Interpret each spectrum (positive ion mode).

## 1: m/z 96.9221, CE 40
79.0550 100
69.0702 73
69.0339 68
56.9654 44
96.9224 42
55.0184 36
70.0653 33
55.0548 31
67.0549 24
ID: Not annotated. RT 0.6 min.

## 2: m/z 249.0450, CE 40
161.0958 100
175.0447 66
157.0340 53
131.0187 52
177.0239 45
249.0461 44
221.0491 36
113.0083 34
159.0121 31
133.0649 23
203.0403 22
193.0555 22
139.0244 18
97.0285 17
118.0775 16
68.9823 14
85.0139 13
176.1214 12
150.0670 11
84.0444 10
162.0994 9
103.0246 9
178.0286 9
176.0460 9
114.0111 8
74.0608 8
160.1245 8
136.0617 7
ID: Neutral losses: CH2O2 to 203.0403, C2H2O3 to 175.0447, C6H12O6 to 68.9823. RT 0.7 min.

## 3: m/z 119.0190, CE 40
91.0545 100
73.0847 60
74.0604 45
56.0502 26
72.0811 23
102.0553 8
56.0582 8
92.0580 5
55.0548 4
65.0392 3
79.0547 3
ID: Unassigned. The spectrum may be mixed. RT 0.7 min.

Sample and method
Species: Homo sapiens
MS platform: Thermo Q Exactive HF-X Orbitrap
Strain: SNU-668 Erastin-resistant
Method: positive ion mode
Genotype: non-targeting control shRNA
Material: gastric cancer cells
This injection: sample source: NC2; treatment: Control
Study: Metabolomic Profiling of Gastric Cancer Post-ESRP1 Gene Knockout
